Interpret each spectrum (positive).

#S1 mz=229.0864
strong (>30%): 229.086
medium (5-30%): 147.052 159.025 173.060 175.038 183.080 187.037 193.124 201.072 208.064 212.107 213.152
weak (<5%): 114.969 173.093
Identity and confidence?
Ion formula probably C14H13O3+. It comes off at 3.7 min.

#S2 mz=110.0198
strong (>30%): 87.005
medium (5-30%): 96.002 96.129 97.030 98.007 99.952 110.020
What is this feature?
Reads as magnesium adduct ion (MgC2H4N3O+). This scan alone may not settle the call. It comes off at 3.8 min.

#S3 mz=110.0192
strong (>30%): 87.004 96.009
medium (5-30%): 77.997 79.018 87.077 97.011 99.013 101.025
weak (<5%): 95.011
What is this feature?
Reads as magnesium adduct ion (MgC2H7O2Na+). It comes off at 4.1 min.

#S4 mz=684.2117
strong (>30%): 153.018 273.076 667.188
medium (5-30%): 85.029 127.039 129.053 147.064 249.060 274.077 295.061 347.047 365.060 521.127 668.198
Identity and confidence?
[M+NH4]+ of C30H34O17; a weak lead is 6''-O-Malonylnaringin, CC1OC(OC2C(Oc3cc(O)c4c(c3)OC(c3ccc(O)cc3)CC4=O)OC(COC(=O)CC(=O)O)C(O)C2O)C(O)C(O)C1O or something close to it. Likely class: Flavonoids. It comes off at 3.1 min.
Peak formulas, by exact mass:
m/z 85.029 C4H5O2+
m/z 127.039 C6H7O3+
m/z 147.064 C6H11O4+
m/z 153.018 C7H5O4+
m/z 249.060 C9H13O8+
m/z 273.076 C15H13O5+
m/z 295.061 C17H11O5+
m/z 521.127 C24H25O13+ loss of C6H13NO4
m/z 667.188 C30H35O17+ loss of NH3
Possible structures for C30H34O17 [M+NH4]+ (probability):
6''-O-Malonylnaringin, CC1OC(OC2C(Oc3cc(O)c4c(c3)OC(c3ccc(O)cc3)CC4=O)OC(COC(=O)CC(=O)O)C(O)C2O)C(O)C(O)C1O, p=0.58
not listed, p=0.42

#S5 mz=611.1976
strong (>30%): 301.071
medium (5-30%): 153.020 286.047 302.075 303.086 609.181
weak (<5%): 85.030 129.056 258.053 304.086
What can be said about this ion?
[M+H]+ of C28H34O15; probably Hesperidin, COc1ccc(C2CC(=O)c3c(O)cc(OC4OC(COC5OC(C)C(O)C(O)C5O)C(O)C(O)C4O)cc3O2)cc1O or a near isomer. Likely class: Flavonoids. It comes off at 2.9 min.
Peak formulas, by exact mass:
m/z 153.020 C7H5O4+
m/z 301.071 C16H13O6+
m/z 303.086 C16H15O6+
Possible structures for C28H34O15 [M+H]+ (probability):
Hesperidin, COc1ccc(C2CC(=O)c3c(O)cc(OC4OC(COC5OC(C)C(O)C(O)C5O)C(O)C(O)C4O)cc3O2)cc1O, p=0.34
Neohesperidin, COc1ccc(C2CC(=O)c3c(O)cc(OC4OC(CO)C(O)C(O)C4OC4OC(C)C(O)C(O)C4O)cc3O2)cc1O, p=0.04
Clematin, COc1cc(C2CC(=O)c3c(O)cc(OC4OC(COC5OC(C)C(O)C(O)C5O)C(O)C(O)C4O)cc3O2)ccc1O, p=0.04
COc1ccc(C=CC(=O)c2c(O)cc(OC3OC(CO)C(O)C(O)C3OC3OC(C)C(O)C(O)C3O)cc2O)cc1O, p=0.04
not listed, p=0.54

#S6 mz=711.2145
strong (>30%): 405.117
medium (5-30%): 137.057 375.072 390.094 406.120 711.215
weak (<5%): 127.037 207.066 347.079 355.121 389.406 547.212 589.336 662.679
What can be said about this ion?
Ion formula probably C32H39O18+. This scan alone may not settle the call. It comes off at 3.7 min.
Peak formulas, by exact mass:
m/z 207.066 C11H11O4+
m/z 375.072 C18H15O9+
m/z 405.117 C20H21O9+
m/z 711.215 C32H39O18+ precursor

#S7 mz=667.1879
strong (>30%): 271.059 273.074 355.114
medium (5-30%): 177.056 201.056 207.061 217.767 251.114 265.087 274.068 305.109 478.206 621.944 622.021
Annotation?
Ion formula probably C30H35O17+. It comes off at 3.0 min.
Peak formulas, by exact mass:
m/z 177.056 C10H9O3+
m/z 201.056 C12H9O3+
m/z 251.114 C10H19O7+
m/z 265.087 C17H13O3+
m/z 271.059 C15H11O5+
m/z 273.074 C15H13O5+
m/z 305.109 C9H21O11+
m/z 355.114 C27H15O+

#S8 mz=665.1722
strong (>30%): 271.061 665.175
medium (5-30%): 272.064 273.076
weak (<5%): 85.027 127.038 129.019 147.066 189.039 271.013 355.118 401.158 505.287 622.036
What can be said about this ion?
[M+H]+ of C30H32O17; a weak lead is Apigenin 7-(6''-malonylneohesperidoside), CC1OC(OC2C(Oc3cc(O)c4c(=O)cc(-c5ccc(O)cc5)oc4c3)OC(COC(=O)CC(=O)O)C(O)C2O)C(O)C(O)C1O or something close to it. It comes off at 3.2 min.
Peak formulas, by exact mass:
m/z 271.061 C15H11O5+
m/z 273.076 C15H13O5+
m/z 665.175 C30H33O17+ precursor
Possible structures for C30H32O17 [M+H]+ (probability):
Apigenin 7-(6''-malonylneohesperidoside), CC1OC(OC2C(Oc3cc(O)c4c(=O)cc(-c5ccc(O)cc5)oc4c3)OC(COC(=O)CC(=O)O)C(O)C2O)C(O)C(O)C1O, p=0.29
not listed, p=0.71

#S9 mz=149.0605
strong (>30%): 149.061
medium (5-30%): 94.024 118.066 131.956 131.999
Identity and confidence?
Ion formula probably C9H9O2+. This scan alone may not settle the call. It comes off at 2.8 min.

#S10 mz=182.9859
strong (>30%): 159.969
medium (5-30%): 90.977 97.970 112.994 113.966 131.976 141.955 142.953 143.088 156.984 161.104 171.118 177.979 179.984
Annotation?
Reads as inorganic or metal-containing ion. It comes off at 3.1 min.

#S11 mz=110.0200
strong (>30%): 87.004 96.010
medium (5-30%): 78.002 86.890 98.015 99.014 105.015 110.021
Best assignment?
Reads as magnesium adduct ion (MgC2H7O2Na+). This scan alone may not settle the call. It comes off at 4.1 min.

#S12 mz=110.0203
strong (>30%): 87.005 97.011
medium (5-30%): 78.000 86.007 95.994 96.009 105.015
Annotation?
Reads as magnesium adduct ion (MgC2H7O2Na+). This scan alone may not settle the call. It comes off at 3.7 min.

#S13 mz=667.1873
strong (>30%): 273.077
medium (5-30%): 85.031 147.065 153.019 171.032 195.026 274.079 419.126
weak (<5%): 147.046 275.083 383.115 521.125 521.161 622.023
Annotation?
[M+H]+ of C30H34O17; a weak lead is 6''-O-Malonylnaringin, CC1OC(OC2C(Oc3cc(O)c4c(c3)OC(c3ccc(O)cc3)CC4=O)OC(COC(=O)CC(=O)O)C(O)C2O)C(O)C(O)C1O or something close to it. Likely class: Flavonoids. It comes off at 2.9 min.
Peak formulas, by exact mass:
m/z 147.065 C6H11O4+
m/z 153.019 C7H5O4+
m/z 273.077 C15H13O5+
m/z 383.115 C21H19O7+
m/z 521.125 C24H25O13+ loss of C6H10O4
Possible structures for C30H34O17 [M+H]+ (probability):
6''-O-Malonylnaringin, CC1OC(OC2C(Oc3cc(O)c4c(c3)OC(c3ccc(O)cc3)CC4=O)OC(COC(=O)CC(=O)O)C(O)C2O)C(O)C(O)C1O, p=0.34
not listed, p=0.66

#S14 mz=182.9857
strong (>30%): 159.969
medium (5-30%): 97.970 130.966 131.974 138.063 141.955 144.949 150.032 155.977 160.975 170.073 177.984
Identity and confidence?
Reads as inorganic or metal-containing ion. It comes off at 3.0 min.

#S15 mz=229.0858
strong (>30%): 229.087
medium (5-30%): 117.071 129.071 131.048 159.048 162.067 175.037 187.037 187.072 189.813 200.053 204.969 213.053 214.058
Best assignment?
Ion formula probably C14H13O3+. It comes off at 3.2 min.

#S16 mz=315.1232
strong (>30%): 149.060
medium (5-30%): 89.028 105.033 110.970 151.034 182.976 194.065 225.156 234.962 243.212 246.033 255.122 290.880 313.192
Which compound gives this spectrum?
Tentatively Diethylene glycol dibenzoate, O=C(OCCOCCOC(=O)c1ccccc1)c1ccccc1 (C18H18O5, [M+H]+). It comes off at 3.0 min.
Peak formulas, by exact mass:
m/z 105.033 C7H5O+
m/z 149.060 C9H9O2+ loss of C9H10O3
Possible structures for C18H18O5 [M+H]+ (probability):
Diethylene glycol dibenzoate, O=C(OCCOCCOC(=O)c1ccccc1)c1ccccc1, p=0.52
not listed, p=0.48

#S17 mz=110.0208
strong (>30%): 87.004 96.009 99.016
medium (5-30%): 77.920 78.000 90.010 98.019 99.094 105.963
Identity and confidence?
Reads as magnesium adduct ion (MgC2H7O2Na+). It comes off at 3.9 min.

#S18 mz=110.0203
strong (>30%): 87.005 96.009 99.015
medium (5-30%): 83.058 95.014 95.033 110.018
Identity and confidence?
Reads as magnesium adduct ion (MgC2H7O2Na+). This scan alone may not settle the call. It comes off at 3.9 min.

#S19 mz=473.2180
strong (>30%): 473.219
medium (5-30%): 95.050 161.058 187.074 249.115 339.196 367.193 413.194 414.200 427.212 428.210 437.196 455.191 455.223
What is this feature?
Ion formula probably C26H33O8+. It comes off at 3.1 min.
Peak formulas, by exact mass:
m/z 95.050 C6H7O+
m/z 187.074 C12H11O2+
m/z 249.115 C14H17O4+
m/z 339.196 C22H27O3+ loss of C4H6O5
m/z 367.193 C23H27O4+ loss of C3H6O4
m/z 413.194 C24H29O6+ loss of C2H4O2
m/z 427.212 C25H31O6+ loss of CH2O2
m/z 437.196 C26H29O6+ loss of 2 H2O
m/z 473.219 C26H33O8+ precursor
Possible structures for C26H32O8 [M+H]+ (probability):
CC1(C)OC2CC(=O)OCC23C1CC(O)C1(C)C3CCC2(C)C(c3ccoc3)OC(=O)C3OC321, p=0.11
Isoobacunoic acid, CC1(C)OC(CC(=O)O)C2(C)C1CC(=O)C1(C)C2CCC2(C)C(c3ccoc3)OC(=O)C3OC321, p=0.10
not listed, p=0.79

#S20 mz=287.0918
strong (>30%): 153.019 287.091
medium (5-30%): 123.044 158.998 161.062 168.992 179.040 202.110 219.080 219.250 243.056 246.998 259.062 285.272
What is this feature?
[M+H]+ of C16H14O5; a weak lead is isosakuranetin, COc1ccc(C2CC(=O)c3c(O)cc(O)cc3O2)cc1 or something close to it. Likely class: Flavonoids. It comes off at 3.6 min.
Peak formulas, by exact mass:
m/z 123.044 C7H7O2+ loss of C9H8O3
m/z 153.019 C7H5O4+ loss of C9H10O
m/z 259.062 C14H11O5+ loss of C2H4
m/z 287.091 C16H15O5+ precursor
Possible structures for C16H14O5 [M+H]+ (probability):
isosakuranetin, COc1ccc(C2CC(=O)c3c(O)cc(O)cc3O2)cc1, p=0.22
not listed, p=0.78

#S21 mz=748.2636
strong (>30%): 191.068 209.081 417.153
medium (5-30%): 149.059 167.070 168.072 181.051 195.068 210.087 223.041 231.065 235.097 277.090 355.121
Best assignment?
Ion formula probably C32H46NO19+. This scan alone may not settle the call. It comes off at 3.2 min.
Peak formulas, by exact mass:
m/z 149.059 C9H9O2+
m/z 167.070 C9H11O3+
m/z 181.051 C9H9O4+
m/z 209.081 C11H13O4+
m/z 231.065 C13H11O4+
m/z 235.097 C13H15O4+
m/z 277.090 C11H17O8+
m/z 355.121 C13H23O11+
m/z 417.153 C22H25O8+

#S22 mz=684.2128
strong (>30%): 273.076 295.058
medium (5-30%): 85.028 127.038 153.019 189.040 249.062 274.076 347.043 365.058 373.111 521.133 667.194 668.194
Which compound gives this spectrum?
[M+NH4]+ of C30H34O17; a weak lead is 6''-O-Malonylnaringin, CC1OC(OC2C(Oc3cc(O)c4c(c3)OC(c3ccc(O)cc3)CC4=O)OC(COC(=O)CC(=O)O)C(O)C2O)C(O)C(O)C1O or something close to it. Likely class: Flavonoids. It comes off at 3.1 min.
Peak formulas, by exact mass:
m/z 85.028 C4H5O2+
m/z 127.038 C6H7O3+
m/z 153.019 C7H5O4+
m/z 189.040 C7H9O6+
m/z 249.062 C9H13O8+
m/z 273.076 C15H13O5+
m/z 274.076 C7H16NO10+
m/z 295.058 C17H11O5+
m/z 373.111 C16H21O10+
Possible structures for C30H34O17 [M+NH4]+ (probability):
6''-O-Malonylnaringin, CC1OC(OC2C(Oc3cc(O)c4c(c3)OC(c3ccc(O)cc3)CC4=O)OC(COC(=O)CC(=O)O)C(O)C2O)C(O)C(O)C1O, p=0.57
not listed, p=0.43

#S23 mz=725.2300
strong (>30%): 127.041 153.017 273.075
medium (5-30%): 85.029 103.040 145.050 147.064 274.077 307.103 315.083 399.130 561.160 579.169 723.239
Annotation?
[M+H]+ of C33H40O18; probably Melitidin, CC1OC(OC2C(Oc3cc(O)c4c(c3)OC(c3ccc(O)cc3)CC4=O)OC(COC(=O)CC(C)(O)CC(=O)O)C(O)C2O)C(O)C(O)C1O or a near isomer. Likely class: Flavonoids. It comes off at 3.1 min.
Peak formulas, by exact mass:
m/z 85.029 C4H5O2+
m/z 103.040 C4H7O3+
m/z 145.050 C6H9O4+
m/z 147.064 C6H11O4+
m/z 153.017 C7H5O4+
m/z 273.075 C15H13O5+
m/z 307.103 C12H19O9+
m/z 399.130 C18H23O10+
m/z 561.160 C27H29O13+ loss of C6H12O5
m/z 579.169 C27H31O14+ loss of C6H10O4
Possible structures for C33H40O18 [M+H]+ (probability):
Melitidin, CC1OC(OC2C(Oc3cc(O)c4c(c3)OC(c3ccc(O)cc3)CC4=O)OC(COC(=O)CC(C)(O)CC(=O)O)C(O)C2O)C(O)C(O)C1O, p=0.46
CC1OC(OC2C(Oc3cc(O)c4c(c3)OC(c3ccc(O)cc3)CC4=O)OC(CO)C(OC(=O)CC(C)(O)CC(=O)O)C2O)C(O)C(O)C1O, p=0.04
not listed, p=0.50

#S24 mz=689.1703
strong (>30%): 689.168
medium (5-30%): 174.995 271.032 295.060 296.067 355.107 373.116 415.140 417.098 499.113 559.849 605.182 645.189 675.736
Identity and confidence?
Ion formula probably C30H34NaO17+. It comes off at 3.1 min.
Peak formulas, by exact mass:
m/z 271.032 C7H11O11+
m/z 373.116 C16H21O10+
m/z 499.113 C21H23O14+ loss of C9H11NaO3
m/z 689.168 C30H34NaO17+ precursor

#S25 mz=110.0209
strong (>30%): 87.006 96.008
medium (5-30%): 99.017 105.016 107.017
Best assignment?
Reads as magnesium adduct ion (MgC2H4N3O+). This scan alone may not settle the call. It comes off at 3.6 min.

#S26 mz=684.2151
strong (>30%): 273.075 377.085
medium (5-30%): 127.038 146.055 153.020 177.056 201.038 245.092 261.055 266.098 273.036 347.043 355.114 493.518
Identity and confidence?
Ion formula probably C30H38NO17+. It comes off at 3.0 min.
Peak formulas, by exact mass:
m/z 127.038 C6H7O3+
m/z 201.038 C8H9O6+
m/z 261.055 C17H9O3+
m/z 266.098 C20H12N+
m/z 273.075 C15H13O5+
m/z 347.043 C9H15O14+
m/z 355.114 C27H15O+
m/z 377.085 C18H17O9+

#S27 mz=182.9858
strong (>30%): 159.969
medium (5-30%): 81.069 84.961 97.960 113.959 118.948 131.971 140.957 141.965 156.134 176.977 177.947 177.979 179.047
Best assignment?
Reads as inorganic or metal-containing ion. This scan alone may not settle the call. It comes off at 2.9 min.

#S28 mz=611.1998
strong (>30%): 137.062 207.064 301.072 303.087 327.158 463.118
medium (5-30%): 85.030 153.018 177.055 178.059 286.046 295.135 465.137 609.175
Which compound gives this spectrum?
[M+H]+ of C28H34O15; a weak lead is Hesperidin, COc1ccc(C2CC(=O)c3c(O)cc(OC4OC(COC5OC(C)C(O)C(O)C5O)C(O)C(O)C4O)cc3O2)cc1O or something close to it. Likely class: Flavonoids. It comes off at 2.8 min.
Peak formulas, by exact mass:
m/z 153.018 C7H5O4+
m/z 177.055 C10H9O3+
m/z 207.064 C11H11O4+
m/z 295.135 C19H19O3+
m/z 301.072 C16H13O6+
m/z 303.087 C16H15O6+
m/z 327.158 C20H23O4+
m/z 465.137 C22H25O11+ loss of C6H10O4
Possible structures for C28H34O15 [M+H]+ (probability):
Hesperidin, COc1ccc(C2CC(=O)c3c(O)cc(OC4OC(COC5OC(C)C(O)C(O)C5O)C(O)C(O)C4O)cc3O2)cc1O, p=0.35
Neohesperidin, COc1ccc(C2CC(=O)c3c(O)cc(OC4OC(CO)C(O)C(O)C4OC4OC(C)C(O)C(O)C4O)cc3O2)cc1O, p=0.04
Clematin, COc1cc(C2CC(=O)c3c(O)cc(OC4OC(COC5OC(C)C(O)C(O)C5O)C(O)C(O)C4O)cc3O2)ccc1O, p=0.04
COc1cc(O)cc(C2CC(=O)c3c(O)cc(OC4OC(CO)C(O)C(O)C4OC4OC(C)C(O)C(O)C4O)cc3O2)c1, p=0.04
not listed, p=0.53

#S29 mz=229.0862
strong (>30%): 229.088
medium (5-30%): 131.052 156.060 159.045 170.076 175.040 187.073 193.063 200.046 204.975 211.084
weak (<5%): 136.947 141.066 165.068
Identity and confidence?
Ion formula probably C14H13O3+. It comes off at 3.1 min.

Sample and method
Species: Citrus sinensis
MS platform: maXis 4G
Preparation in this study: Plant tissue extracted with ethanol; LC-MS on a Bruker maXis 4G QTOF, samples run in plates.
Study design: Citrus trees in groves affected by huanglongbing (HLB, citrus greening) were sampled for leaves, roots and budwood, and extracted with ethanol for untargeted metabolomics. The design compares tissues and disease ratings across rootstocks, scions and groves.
Material: Budwood
Genotype: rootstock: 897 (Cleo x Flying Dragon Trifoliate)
Strain: Ruby Red
Hlb disease rating: 1
Health: Survivor
Title: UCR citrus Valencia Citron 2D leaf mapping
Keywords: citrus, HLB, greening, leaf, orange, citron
